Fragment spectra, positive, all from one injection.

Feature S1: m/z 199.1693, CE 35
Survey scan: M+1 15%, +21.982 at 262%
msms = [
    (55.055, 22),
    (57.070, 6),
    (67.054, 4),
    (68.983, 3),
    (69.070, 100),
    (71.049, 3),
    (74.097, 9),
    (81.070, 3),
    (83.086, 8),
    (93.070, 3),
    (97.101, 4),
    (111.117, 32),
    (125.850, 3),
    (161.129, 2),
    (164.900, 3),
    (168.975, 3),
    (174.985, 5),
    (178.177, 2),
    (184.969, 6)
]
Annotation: Likely formula C12H22O2 ([M+H]+, ion C12H23O2+). It comes off at 3.5 min.
Peak assignments: 55.055 = C4H7+; 57.070 = C4H9+; 69.070 = C5H9+; 83.086 = C6H11+; 111.117 = C8H15+ (loss of C4H8O2)

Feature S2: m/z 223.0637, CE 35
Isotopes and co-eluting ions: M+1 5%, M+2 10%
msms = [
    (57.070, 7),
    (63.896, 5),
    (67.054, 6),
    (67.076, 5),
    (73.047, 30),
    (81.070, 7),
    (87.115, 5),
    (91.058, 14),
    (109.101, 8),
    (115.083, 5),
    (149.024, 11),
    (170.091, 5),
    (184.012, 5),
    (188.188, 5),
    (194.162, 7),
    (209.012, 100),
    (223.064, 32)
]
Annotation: Likely metal adduct ion. It comes off at 3.5 min.

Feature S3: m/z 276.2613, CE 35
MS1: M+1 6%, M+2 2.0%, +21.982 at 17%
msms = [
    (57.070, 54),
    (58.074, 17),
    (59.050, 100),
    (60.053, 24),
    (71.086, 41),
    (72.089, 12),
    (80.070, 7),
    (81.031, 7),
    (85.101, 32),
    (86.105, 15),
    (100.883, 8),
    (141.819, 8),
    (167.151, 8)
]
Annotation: Likely formula C16H34O3 ([M+H]+, ion C16H35O3+). What was isolated is the M+1 isotope of that ion. It comes off at 3.5 min.

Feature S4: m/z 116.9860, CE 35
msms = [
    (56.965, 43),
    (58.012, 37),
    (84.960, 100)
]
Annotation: Likely inorganic or metal-containing ion. A better scan would help confirm this. It comes off at 3.5 min.

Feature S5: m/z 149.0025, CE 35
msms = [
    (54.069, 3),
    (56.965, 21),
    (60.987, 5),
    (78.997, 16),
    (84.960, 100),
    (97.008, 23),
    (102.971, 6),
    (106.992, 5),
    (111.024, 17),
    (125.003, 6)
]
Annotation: Likely calcium adduct ion: CaC5H5N2O+. The spectrum may be mixed. It comes off at 3.5 min.

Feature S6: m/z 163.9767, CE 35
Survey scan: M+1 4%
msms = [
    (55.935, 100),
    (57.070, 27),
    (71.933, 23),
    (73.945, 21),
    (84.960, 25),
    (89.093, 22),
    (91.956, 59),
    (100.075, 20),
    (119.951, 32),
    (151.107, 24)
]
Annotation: Likely inorganic or metal-containing ion. It comes off at 3.5 min.

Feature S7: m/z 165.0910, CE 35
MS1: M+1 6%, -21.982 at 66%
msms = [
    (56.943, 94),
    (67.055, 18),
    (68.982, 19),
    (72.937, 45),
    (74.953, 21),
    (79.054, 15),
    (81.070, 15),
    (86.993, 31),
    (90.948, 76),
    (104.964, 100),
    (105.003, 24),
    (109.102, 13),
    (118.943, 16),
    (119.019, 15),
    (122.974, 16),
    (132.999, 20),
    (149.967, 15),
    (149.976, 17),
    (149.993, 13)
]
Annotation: Best ion formula, uncertain: C10H13O2+. Much of the strong signal is not assigned to this ion. It comes off at 3.5 min.

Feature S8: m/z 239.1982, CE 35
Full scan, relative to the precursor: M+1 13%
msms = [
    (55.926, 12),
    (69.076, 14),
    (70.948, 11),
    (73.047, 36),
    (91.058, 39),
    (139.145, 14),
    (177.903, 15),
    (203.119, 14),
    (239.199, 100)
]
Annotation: Likely siloxane background ion. A better scan would help confirm this. It comes off at 3.5 min.

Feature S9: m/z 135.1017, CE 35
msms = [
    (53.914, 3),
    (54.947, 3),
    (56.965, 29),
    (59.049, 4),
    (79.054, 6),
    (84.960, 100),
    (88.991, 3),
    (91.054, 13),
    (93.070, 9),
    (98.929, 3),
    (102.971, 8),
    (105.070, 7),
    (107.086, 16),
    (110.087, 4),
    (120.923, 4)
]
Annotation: Best ion formula, uncertain: C6H15O3+. Much of the strong signal is not assigned to this ion. The spectrum may be mixed. It comes off at 3.5 min.

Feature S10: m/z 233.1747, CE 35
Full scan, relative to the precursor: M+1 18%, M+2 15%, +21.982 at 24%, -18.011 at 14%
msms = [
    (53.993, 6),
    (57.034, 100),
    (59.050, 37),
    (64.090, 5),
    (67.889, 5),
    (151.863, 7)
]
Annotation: Best ion formula, uncertain: C12H25O4+. It comes off at 3.5 min.
Possible structures (probability): 3-[3-(3-prop-2-enoxypropoxy)propoxy]propan-1-ol, C=CCOCCCOCCCOCCCO as [M+H]+ (0.06); Tetrapropylene glycol, CC(O)COC(C)COC(C)COC(C)CO as [M+H-H2O]+ (0.06); CC=COC(C)COCC(C)OCC(C)O as [M+H]+ (in silico) (0.03); not listed (0.85)
Peak assignments: 57.034 = C3H5O+; 59.050 = C3H7O+

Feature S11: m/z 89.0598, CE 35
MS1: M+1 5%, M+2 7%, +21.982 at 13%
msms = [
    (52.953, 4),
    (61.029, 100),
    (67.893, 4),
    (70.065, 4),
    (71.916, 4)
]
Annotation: Likely formula C4H8O2 ([M+H]+, ion C4H9O2+). It comes off at 3.5 min.
Possible structures for C4H8O2 [M+H]+ (probability): Ethyl acetate, CCOC(C)=O (0.32); Isopropyl formate, CC(C)OC=O (0.09); 1,3-Dioxane, C1COCOC1 (0.03); not listed (0.56)
Peak assignments: 61.029 = C2H5O2+ (loss of C2H4)

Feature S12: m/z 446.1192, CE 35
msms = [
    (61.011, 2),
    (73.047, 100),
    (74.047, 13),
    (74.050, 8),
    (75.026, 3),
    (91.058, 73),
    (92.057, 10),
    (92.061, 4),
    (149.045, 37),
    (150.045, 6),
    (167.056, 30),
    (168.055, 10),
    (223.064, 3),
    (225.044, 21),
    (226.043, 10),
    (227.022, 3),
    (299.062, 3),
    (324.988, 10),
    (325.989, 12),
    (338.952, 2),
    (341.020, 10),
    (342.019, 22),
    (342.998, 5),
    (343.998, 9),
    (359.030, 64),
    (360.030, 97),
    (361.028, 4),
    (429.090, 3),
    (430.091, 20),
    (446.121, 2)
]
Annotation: Likely siloxane background ion. It comes off at 3.5 min.

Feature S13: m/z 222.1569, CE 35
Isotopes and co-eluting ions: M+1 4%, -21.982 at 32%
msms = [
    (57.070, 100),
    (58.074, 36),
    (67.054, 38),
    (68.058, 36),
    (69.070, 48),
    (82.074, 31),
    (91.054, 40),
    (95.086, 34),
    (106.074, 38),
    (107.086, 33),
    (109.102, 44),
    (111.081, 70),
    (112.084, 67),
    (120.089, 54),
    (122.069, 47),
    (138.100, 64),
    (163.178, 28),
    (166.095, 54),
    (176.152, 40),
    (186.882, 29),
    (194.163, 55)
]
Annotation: Composition C14H21O2+; not identified further. What was isolated is the M+1 isotope of that ion. It comes off at 3.5 min.

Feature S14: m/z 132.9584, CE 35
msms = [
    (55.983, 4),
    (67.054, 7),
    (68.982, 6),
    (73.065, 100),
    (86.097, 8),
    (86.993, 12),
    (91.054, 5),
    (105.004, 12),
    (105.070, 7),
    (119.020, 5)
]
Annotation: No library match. Formula: undetermined. The spectrum may be mixed. It comes off at 3.5 min.

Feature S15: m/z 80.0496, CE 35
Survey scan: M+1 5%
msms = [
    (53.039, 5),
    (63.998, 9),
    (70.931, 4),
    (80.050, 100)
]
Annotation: Best ion formula, uncertain: C5H6N+. A better scan would help confirm this. It comes off at 3.5 min.

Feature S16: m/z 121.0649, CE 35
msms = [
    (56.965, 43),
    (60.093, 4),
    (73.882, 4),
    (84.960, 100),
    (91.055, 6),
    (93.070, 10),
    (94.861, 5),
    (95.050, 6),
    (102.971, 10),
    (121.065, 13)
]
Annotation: Best ion formula, uncertain: C8H9O+. This spectrum alone may not be enough to confirm it. Much of the strong signal is not assigned to this ion. The spectrum may be mixed. It comes off at 3.5 min.

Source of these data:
Sample origin: Vibrio cholerae
Mass spectrometer: Thermo Fusion Orbitrap
Material: bacterial cells
Method: rp pos
Strain: N16961 background
Sample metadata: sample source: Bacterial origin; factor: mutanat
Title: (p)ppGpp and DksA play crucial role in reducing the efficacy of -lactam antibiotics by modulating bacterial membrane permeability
